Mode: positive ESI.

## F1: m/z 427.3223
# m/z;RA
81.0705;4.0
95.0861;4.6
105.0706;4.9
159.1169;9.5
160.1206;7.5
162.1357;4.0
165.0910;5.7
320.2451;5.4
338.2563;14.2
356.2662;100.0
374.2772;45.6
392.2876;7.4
Ion formula probably C24H44NO5+. The selected precursor is its M+1 isotope peak. tR 425 s.

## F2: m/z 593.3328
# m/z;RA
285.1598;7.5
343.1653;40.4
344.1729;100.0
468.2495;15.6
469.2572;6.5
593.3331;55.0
C33H45N4O6+; most likely C33H44N4O6 as [M+H]+. No structure assigned. Class: Tetrapyrroles and derivatives. tR 337 s.
Peak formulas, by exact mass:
  285.1598 = C17H21N2O2+
  343.1653 = C19H23N2O4+
  344.1729 = C19H24N2O4+•
  468.2495 = C26H34N3O5+
  593.3331 = C33H45N4O6+ (precursor)
Ranked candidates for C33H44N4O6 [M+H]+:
  CCC1=C(C)C(Cc2[nH]c(C=C3N=C(CC4NC(=O)C(C)C4CC)C(C)=C3CCC(=O)O)c(CCC(=O)O)c2C)NC1=O (in silico) (0.16)
  something else (0.84)

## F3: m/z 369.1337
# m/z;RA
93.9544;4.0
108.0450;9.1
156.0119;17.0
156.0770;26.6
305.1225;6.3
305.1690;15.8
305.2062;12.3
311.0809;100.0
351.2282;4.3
Small ions: 156.0770 C6H10N3O2+, 108.0450 C6H6NO+. Ranked ion formulas (unconfirmed): C14H21N6O4S+, score 0.13. tR 369 s.

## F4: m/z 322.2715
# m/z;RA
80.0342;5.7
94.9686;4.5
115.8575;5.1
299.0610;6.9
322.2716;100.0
Composition C18H37NNaO2+; not identified further. Another ion of the same compound would help confirm this. tR 499 s.

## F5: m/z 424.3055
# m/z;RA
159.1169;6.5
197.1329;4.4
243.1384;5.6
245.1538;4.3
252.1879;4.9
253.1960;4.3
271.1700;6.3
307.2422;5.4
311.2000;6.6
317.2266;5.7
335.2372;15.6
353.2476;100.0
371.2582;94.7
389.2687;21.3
Tentatively 3-alpha-7-beta-12-keto, CC(CCC(=O)O)C1CCC2C3C(O)CC4CC(O)CCC4(C)C3CC(=O)C12C (C24H38O5, [M+NH4]+). Class: Steroids and steroid derivatives. tR 422 s.
Peak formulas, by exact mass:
  159.1169 = C12H15+
  197.1329 = C15H17+
  307.2422 = C23H31+
  311.2000 = C21H27O2+
  335.2372 = C24H31O+
  353.2476 = C24H33O2+
  371.2582 = C24H35O3+
  389.2687 = C24H37O4+
Ranked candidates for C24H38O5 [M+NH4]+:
  3-alpha-7-beta-12-keto, CC(CCC(=O)O)C1CCC2C3C(O)CC4CC(O)CCC4(C)C3CC(=O)C12C (0.52)
  CC(CCC(=O)O)C1CCC2C3CC(O)C4CC(O)CCC4(C)C3CC(=O)C12C (0.04)
  something else (0.44)

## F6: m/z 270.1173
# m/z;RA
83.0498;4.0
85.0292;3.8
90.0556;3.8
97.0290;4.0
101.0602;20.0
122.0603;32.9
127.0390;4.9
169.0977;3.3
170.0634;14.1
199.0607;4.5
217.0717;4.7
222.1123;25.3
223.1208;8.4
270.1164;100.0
Small ions: 122.0603 C7H8NO+, 101.0602 C5H9O2+, 97.0290 C5H5O2+, 90.0556 C3H8NO2+, 85.0292 C4H5O2+, 83.0498 C5H7O+. tR 61 s.

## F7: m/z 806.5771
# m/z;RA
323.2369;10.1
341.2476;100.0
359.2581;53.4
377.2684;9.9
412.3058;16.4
Likely Norcholic acid, CC(CC(=O)O)C1CCC2C3C(O)CC4CC(O)CCC4(C)C3CC(O)C12C or a close isomer (C23H38O5, [2M+NH4]+). Class: Steroids and steroid derivatives. Another ion of the same compound would help confirm this. tR 413 s.
Peak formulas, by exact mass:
  323.2369 = C23H31O+
  341.2476 = C23H33O2+
  359.2581 = C23H35O3+
  377.2684 = C23H37O4+
  412.3058 = C23H42NO5+

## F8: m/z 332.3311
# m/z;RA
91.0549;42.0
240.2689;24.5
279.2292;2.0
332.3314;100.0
[M]+ of C23H42N; a weak lead is Benzyl-dimethyl-tetradecylammonium, CCCCCCCCCCCCCC[N+](C)(C)Cc1ccccc1 or something close to it. Class: Benzene and substituted derivatives. tR 452 s.
Peak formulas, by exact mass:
  91.0549 = C7H7+
  240.2689 = C16H34N+
  332.3314 = C23H42N+ (precursor)
Ranked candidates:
  Benzyl-dimethyl-tetradecylammonium, CCCCCCCCCCCCCC[N+](C)(C)Cc1ccccc1 as [M]+ (0.58)
  Piptamine(antibiotic), CCCCCCCCCCCCCCCN(C)Cc1ccccc1 as [M+H]+ (0.04)
  N-benzylhexadecan-1-amine, CCCCCCCCCCCCCCCCNCc1ccccc1 as [M+H]+ (0.04)
  something else (0.34)

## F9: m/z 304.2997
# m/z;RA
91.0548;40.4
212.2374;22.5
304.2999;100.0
[M]+ of C21H38N: Benzododecinium, CCCCCCCCCCCC[N+](C)(C)Cc1ccccc1, or an isomer much like it. Class: Benzene and substituted derivatives. tR 429 s.
Peak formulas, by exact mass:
  91.0548 = C7H7+
  212.2374 = C14H30N+
  304.2999 = C21H38N+ (precursor)
Ranked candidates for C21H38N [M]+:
  Benzododecinium, CCCCCCCCCCCC[N+](C)(C)Cc1ccccc1 (0.97)
  something else (0.03)

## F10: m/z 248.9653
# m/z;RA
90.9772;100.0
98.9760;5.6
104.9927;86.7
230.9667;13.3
Reads as inorganic or metal-containing ion. tR 56 s.

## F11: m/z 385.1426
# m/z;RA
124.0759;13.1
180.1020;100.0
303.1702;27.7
Small ions: 124.0759 C7H10NO+. Ranked ion formulas (unconfirmed): C17H25N2O6S+, score 0.47. tR 379 s.

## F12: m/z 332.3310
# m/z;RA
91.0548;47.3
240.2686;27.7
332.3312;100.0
[M]+ of C23H42N: Benzyl-dimethyl-tetradecylammonium, CCCCCCCCCCCCCC[N+](C)(C)Cc1ccccc1, or an isomer much like it. Class: Benzene and substituted derivatives. tR 441 s.
Peak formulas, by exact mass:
  91.0548 = C7H7+
  240.2686 = C16H34N+
  332.3312 = C23H42N+ (precursor)
Ranked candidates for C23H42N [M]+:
  Benzyl-dimethyl-tetradecylammonium, CCCCCCCCCCCCCC[N+](C)(C)Cc1ccccc1 (0.97)
  something else (0.03)

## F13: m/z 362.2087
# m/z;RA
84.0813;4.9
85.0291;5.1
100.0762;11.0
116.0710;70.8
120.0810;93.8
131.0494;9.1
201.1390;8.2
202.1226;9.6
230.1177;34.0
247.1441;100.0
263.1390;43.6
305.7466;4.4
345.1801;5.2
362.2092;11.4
[M+H]+ of C19H27N3O4; a weak lead is Val-Phe-Pro, CC(C)C(N)C(=O)NC(Cc1ccccc1)C(=O)N1CCCC1C(=O)O or something close to it. Class: Carboxylic acids and derivatives. tR 61 s.
Peak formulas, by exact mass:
  84.0813 = C5H10N+
  85.0291 = C4H5O2+
  100.0762 = C5H10NO+
  116.0710 = C5H10NO2+
  120.0810 = C8H10N+
  131.0494 = C9H7O+
  201.1390 = C13H17N2+
  202.1226 = C13H16NO+
  230.1177 = C14H16NO2+
  247.1441 = C14H19N2O2+
  263.1390 = C14H19N2O3+
  345.1801 = C19H25N2O4+
  362.2092 = C19H28N3O4+ (precursor)

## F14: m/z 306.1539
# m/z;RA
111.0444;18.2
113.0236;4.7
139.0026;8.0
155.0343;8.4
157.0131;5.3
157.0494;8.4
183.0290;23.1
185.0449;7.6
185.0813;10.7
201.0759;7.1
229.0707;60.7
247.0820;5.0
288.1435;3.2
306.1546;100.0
Ion formula probably C13H24NO7+. tR 62 s.
Peak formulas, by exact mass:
  111.0444 = C6H7O2+
  113.0236 = C5H5O3+
  155.0343 = C7H7O4+
  157.0131 = C6H5O5+
  157.0494 = C7H9O4+
  185.0813 = C9H13O4+
  201.0759 = C9H13O5+
  229.0707 = C10H13O6+
  247.0820 = C10H15O7+
  288.1435 = C13H22NO6+
  306.1546 = C13H24NO7+ (precursor)

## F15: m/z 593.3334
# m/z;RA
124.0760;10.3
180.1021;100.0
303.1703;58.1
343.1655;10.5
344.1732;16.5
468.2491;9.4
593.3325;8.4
[M+H]+ of C33H44N4O6, probably Urobilinogen, CCC1=C(C)C(Cc2[nH]c(Cc3[nH]c(CC4NC(=O)C(C)=C4CC)c(C)c3CCC(=O)O)c(CCC(=O)O)c2C)NC1=O. Class: Tetrapyrroles and derivatives. tR 443 s.
Peak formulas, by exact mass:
  124.0760 = C7H10NO+
  180.1021 = C10H14NO2+
  303.1703 = C17H23N2O3+
  343.1655 = C19H23N2O4+
  344.1732 = C19H24N2O4+•
  468.2491 = C26H34N3O5+
  593.3325 = C33H45N4O6+ (precursor)
Ranked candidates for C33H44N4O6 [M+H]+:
  Urobilinogen, CCC1=C(C)C(Cc2[nH]c(Cc3[nH]c(CC4NC(=O)C(C)=C4CC)c(C)c3CCC(=O)O)c(CCC(=O)O)c2C)NC1=O (0.71)
  CCC1=C(C)C(Cc2[nH]c(Cc3[nH]c(CC4NC(=O)C(CC)=C4C)c(C)c3CCC(=O)O)c(CCC(=O)O)c2C)NC1=O (0.06)
  something else (0.23)

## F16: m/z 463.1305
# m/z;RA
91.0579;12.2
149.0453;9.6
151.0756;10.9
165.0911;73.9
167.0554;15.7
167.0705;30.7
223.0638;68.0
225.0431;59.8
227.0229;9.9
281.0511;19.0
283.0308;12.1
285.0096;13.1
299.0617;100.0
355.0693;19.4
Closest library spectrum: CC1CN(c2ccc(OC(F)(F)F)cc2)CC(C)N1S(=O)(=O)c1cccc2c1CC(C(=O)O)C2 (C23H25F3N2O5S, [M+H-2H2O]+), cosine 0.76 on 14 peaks; too weak to name it. tR 493 s.

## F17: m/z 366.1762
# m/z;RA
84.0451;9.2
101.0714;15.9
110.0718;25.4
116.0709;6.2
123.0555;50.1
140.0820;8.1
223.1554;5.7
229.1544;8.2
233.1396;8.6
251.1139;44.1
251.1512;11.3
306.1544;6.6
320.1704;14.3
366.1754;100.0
Small ions: 140.0820 C6H10N3O+, 123.0555 C6H7N2O+, 116.0709 C5H10NO2+, 101.0714 C4H9N2O+, 84.0451 C4H6NO+. Commonly read as 84.0451 (glutamate or glutamine fragment), though other structures fit. Ranked ion formulas (unconfirmed): C16H24N5O5+, score 0.08. tR 62 s.

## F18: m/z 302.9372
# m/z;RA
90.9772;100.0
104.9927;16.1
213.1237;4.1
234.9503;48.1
Reads as inorganic or metal-containing ion. tR 56 s.

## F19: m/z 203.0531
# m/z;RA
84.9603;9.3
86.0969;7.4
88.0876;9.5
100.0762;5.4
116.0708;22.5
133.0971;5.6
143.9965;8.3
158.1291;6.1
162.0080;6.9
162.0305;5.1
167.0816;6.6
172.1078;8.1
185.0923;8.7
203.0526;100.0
Unassigned. tR 60 s.

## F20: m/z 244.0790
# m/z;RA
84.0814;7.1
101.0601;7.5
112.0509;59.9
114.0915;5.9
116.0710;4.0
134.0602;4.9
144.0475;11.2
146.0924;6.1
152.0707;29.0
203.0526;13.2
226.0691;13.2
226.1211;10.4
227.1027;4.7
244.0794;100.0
Losses from the precursor: H2O to 226.0691. Small ions: 116.0710 C5H10NO2+, 114.0915 C6H12NO+, 112.0509 C4H6N3O+, 101.0601 C5H9O2+, 84.0814 C5H10N+. tR 62 s.

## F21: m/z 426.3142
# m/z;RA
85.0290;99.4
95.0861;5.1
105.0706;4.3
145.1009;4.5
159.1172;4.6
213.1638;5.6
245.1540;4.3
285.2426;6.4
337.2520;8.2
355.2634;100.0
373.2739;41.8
Small ions: 95.0861 C7H11+, 85.0290 C4H5O2+. tR 440 s.

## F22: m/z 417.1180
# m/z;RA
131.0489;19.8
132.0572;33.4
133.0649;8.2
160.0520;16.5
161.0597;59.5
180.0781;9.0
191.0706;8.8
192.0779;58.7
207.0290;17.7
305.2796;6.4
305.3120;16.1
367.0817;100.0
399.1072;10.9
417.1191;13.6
[M+H]+ of C21H20O9; a weak lead is Cleomiscosin C, COc1cc(C2Oc3c(OC)cc4ccc(=O)oc4c3OC2CO)cc(OC)c1O or something close to it. Class: Coumarinolignans. tR 375 s.
Peak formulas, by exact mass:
  131.0489 = C9H7O+
  132.0572 = C9H8O+•
  133.0649 = C9H9O+
  160.0520 = C10H8O2+•
  161.0597 = C10H9O2+
  191.0706 = C11H11O3+
  192.0779 = C11H12O3+•
  207.0290 = C10H7O5+
  367.0817 = C20H15O7+
  399.1072 = C21H19O8+
  417.1191 = C21H21O9+ (precursor)
Ranked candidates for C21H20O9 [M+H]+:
  Cleomiscosin C, COc1cc(C2Oc3c(OC)cc4ccc(=O)oc4c3OC2CO)cc(OC)c1O (0.43)
  Clemiscosin D, COc1cc(C2Oc3c(c(OC)cc4ccc(=O)oc34)OC2CO)cc(OC)c1O (0.20)
  COc1cc2ccc(=O)oc2c2c1OC(CO)C(c1ccc(O)c(OC)c1OC)O2 (0.03)
  something else (0.34)

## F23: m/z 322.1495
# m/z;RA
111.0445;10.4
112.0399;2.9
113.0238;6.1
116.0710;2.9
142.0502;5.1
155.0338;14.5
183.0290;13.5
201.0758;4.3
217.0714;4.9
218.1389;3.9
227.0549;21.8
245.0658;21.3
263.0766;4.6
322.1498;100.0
Ion formula probably C13H24NO8+. tR 63 s.
Peak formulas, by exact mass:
  111.0445 = C6H7O2+
  112.0399 = C5H6NO2+
  113.0238 = C5H5O3+
  116.0710 = C5H10NO2+
  142.0502 = C6H8NO3+
  155.0338 = C7H7O4+
  201.0758 = C9H13O5+
  217.0714 = C9H13O6+
  218.1389 = C10H20NO4+
  227.0549 = C10H11O6+
  245.0658 = C10H13O7+
  263.0766 = C10H15O8+
  322.1498 = C13H24NO8+ (precursor)

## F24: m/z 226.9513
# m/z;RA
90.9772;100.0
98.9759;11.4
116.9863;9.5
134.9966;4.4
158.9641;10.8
Likely salt cluster ion: C3HO4F3Na3+. tR 57 s.

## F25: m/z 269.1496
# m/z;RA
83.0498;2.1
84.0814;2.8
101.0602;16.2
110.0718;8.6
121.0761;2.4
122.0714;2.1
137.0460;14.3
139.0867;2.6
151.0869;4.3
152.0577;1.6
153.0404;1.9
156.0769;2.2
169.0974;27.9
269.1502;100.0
Small ions: 151.0869 C8H11N2O+, 122.0714 C6H8N3+, 121.0761 C7H9N2+, 101.0602 C5H9O2+, 84.0814 C5H10N+, 83.0498 C5H7O+. tR 64 s.

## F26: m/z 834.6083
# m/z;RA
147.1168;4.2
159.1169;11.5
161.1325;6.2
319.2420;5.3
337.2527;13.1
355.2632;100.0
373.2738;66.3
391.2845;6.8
Ion formula probably C48H84NO10+. tR 409 s.
Peak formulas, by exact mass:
  147.1168 = C11H15+
  159.1169 = C12H15+
  161.1325 = C12H17+
  319.2420 = C24H31+
  337.2527 = C24H33O+
  355.2632 = C24H35O2+
  373.2738 = C24H37O3+
  391.2845 = C24H39O4+

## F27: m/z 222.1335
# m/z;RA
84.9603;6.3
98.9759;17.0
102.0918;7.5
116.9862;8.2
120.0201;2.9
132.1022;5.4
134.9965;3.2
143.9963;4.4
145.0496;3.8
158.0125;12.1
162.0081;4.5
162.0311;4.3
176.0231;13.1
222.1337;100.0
Small ions: 132.1022 C6H14NO2+, 102.0918 C5H12NO+. tR 58 s.

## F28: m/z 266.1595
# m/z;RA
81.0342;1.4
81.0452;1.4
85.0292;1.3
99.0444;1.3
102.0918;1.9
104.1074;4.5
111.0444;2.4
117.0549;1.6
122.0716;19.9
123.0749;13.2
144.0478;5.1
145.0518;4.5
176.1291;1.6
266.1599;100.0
Losses from the precursor: C6H10O5 to 104.1074. Small ions: 117.0549 C5H9O3+, 104.1074 C5H14NO+, 102.0918 C5H12NO+, 81.0452 C4H5N2+, 81.0342 C5H5O+. Commonly read as 104.1074 (choline), though other structures fit. tR 58 s.

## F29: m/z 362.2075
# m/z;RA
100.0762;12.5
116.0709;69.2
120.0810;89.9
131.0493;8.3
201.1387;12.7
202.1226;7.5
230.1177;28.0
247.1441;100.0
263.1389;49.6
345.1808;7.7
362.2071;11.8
[M+H]+ of C19H27N3O4; a weak lead is Val-Phe-Pro, CC(C)C(N)C(=O)NC(Cc1ccccc1)C(=O)N1CCCC1C(=O)O or something close to it. Class: Carboxylic acids and derivatives. tR 263 s.
Peak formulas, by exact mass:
  100.0762 = C5H10NO+
  116.0709 = C5H10NO2+
  120.0810 = C8H10N+
  131.0493 = C9H7O+
  201.1387 = C13H17N2+
  202.1226 = C13H16NO+
  230.1177 = C14H16NO2+
  247.1441 = C14H19N2O2+
  263.1389 = C14H19N2O3+
  345.1808 = C19H25N2O4+
  362.2071 = C19H28N3O4+ (precursor)

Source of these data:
Organism or sample type: Mus musculus
MS platform: Q Exactive
Preparation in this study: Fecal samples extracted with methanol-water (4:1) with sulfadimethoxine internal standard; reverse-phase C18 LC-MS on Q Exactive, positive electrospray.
Extract: methanol-water (4:1)
Method: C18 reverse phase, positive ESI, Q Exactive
Treatment: normal chow diet (control)
Time: day 68
Health: healthy
Material: feces
Title: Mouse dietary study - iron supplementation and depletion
Keywords: Dietary study, iron, metals
MassIVE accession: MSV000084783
